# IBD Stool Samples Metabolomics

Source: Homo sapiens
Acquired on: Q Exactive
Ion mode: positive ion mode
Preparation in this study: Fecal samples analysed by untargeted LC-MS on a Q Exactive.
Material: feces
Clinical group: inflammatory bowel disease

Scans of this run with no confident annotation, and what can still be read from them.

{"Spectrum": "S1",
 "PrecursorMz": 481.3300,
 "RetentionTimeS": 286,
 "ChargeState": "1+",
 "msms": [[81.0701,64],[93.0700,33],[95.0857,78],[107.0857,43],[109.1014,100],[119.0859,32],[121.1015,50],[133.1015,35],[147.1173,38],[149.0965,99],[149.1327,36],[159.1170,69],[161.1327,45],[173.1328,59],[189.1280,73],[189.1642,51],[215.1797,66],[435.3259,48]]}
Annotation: Best ion formula, uncertain: C29H46NaO4+. This ion alone may not settle the call.
Peak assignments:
  215.1797 = C16H23+
  189.1642 = C14H21+
  189.1280 = C13H17O+
  173.1328 = C13H17+
  161.1327 = C12H17+
  159.1170 = C12H15+
  149.1327 = C11H17+
  149.0965 = C10H13O+
  147.1173 = C11H15+
  133.1015 = C10H13+
  121.1015 = C9H13+
  119.0859 = C9H11+
  109.1014 = C8H13+
  107.0857 = C8H11+
  95.0857 = C7H11+
  93.0700 = C7H9+
  81.0701 = C6H9+

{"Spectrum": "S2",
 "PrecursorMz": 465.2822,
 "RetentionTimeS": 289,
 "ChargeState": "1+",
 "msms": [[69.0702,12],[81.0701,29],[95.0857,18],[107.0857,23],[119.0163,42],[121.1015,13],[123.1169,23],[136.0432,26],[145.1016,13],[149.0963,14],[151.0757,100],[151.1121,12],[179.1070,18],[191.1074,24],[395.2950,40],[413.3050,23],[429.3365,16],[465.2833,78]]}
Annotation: Best ion formula, uncertain: C24H42NaO7+. This ion alone may not settle the call.
Peak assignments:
  465.2833 = C24H42NaO7+ precursor
  191.1074 = C12H15O2+
  179.1070 = C11H15O2+
  151.1121 = C10H15O+
  151.0757 = C9H11O2+
  149.0963 = C10H13O+
  145.1016 = C11H13+
  123.1169 = C9H15+
  121.1015 = C9H13+
  107.0857 = C8H11+
  95.0857 = C7H11+
  81.0701 = C6H9+
  69.0702 = C5H9+

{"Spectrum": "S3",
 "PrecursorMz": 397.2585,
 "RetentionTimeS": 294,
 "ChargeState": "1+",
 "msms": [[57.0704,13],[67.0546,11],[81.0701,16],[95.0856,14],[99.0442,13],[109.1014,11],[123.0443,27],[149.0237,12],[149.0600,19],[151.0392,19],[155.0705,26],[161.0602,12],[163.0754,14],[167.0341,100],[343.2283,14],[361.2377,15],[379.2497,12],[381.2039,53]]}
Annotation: Best ion formula, uncertain: C22H37O6+.
Peak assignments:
  379.2497 = C22H35O5+ (H2O lost)
  361.2377 = C22H33O4+ (2 H2O lost)
  343.2283 = C22H31O3+ (3 H2O lost)
  167.0341 = C8H7O4+
  163.0754 = C10H11O2+
  161.0602 = C10H9O2+
  155.0705 = C8H11O3+
  151.0392 = C8H7O3+
  149.0600 = C9H9O2+
  149.0237 = C8H5O3+
  123.0443 = C7H7O2+
  109.1014 = C8H13+
  99.0442 = C5H7O2+
  95.0856 = C7H11+
  81.0701 = C6H9+
  67.0546 = C5H7+
  57.0704 = C4H9+

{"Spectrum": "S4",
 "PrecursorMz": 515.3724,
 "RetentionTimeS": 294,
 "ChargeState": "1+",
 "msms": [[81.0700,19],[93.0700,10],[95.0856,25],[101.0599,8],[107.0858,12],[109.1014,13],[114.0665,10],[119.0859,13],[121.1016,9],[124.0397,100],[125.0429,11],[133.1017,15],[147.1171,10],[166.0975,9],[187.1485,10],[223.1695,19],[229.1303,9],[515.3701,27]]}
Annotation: Fragments with one fitting formula: 166.0975 C8H12N3O+, 147.1171 C11H15+, 133.1017 C10H13+, 124.0397 C6H6NO2+, 121.1016 C9H13+, 119.0859 C9H11+, 114.0665 C4H8N3O+, 109.1014 C8H13+, 107.0858 C8H11+, 101.0599 C5H9O2+, 95.0856 C7H11+, 93.0700 C7H9+, 81.0700 C6H9+.

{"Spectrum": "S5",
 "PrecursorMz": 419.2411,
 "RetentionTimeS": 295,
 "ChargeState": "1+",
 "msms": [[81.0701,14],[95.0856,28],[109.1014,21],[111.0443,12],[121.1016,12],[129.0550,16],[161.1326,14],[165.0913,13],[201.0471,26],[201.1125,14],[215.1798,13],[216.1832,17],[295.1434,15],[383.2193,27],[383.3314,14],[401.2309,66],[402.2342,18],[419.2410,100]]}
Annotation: Best ion formula, uncertain: C22H36NaO6+.
Peak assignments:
  419.2410 = C22H36NaO6+ precursor
  401.2309 = C22H34NaO5+ (H2O lost)
  215.1798 = C16H23+
  201.1125 = C10H17O4+
  165.0913 = C10H13O2+
  161.1326 = C12H17+
  129.0550 = C6H9O3+
  121.1016 = C9H13+
  111.0443 = C6H7O2+
  109.1014 = C8H13+
  95.0856 = C7H11+
  81.0701 = C6H9+

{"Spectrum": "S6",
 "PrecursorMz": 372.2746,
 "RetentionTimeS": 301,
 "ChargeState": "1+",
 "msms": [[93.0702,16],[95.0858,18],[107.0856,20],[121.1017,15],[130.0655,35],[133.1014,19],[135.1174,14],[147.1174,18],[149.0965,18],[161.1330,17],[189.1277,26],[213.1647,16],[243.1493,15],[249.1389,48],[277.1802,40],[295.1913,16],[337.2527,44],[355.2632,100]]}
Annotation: Best ion formula, uncertain: C20H38NO5+.
Peak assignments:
  295.1913 = C17H27O4+ (C3H11NO lost)
  277.1802 = C17H25O3+ (C3H13NO2 lost)
  189.1277 = C13H17O+
  161.1330 = C12H17+
  149.0965 = C10H13O+
  147.1174 = C11H15+
  135.1174 = C10H15+
  133.1014 = C10H13+
  130.0655 = C9H8N+
  121.1017 = C9H13+
  107.0856 = C8H11+
  95.0858 = C7H11+
  93.0702 = C7H9+

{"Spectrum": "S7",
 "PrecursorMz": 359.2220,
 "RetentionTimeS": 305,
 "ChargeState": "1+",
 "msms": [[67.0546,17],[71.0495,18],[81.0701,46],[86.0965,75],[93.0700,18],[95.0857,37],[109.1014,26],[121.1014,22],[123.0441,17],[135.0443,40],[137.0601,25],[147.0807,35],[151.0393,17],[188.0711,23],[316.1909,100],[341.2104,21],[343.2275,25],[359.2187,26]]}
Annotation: Fragments with one fitting formula: 137.0601 C8H9O2+, 123.0441 C7H7O2+, 121.1014 C9H13+, 109.1014 C8H13+, 95.0857 C7H11+, 93.0700 C7H9+, 86.0965 C5H12N+, 81.0701 C6H9+, 71.0495 C4H7O+, 67.0546 C5H7+. Possible markers: 86.0965 (leucine or isoleucine immonium).

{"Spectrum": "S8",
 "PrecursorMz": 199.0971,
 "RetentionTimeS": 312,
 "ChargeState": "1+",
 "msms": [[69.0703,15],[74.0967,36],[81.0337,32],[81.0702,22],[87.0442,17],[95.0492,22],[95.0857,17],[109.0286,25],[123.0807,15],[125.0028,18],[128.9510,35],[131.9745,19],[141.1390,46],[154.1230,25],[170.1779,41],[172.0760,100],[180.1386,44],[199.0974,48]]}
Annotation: Best ion formula, uncertain: C10H15O4+. This scan alone may not settle the call. Some main peaks are unassigned, so the spectrum may be mixed.
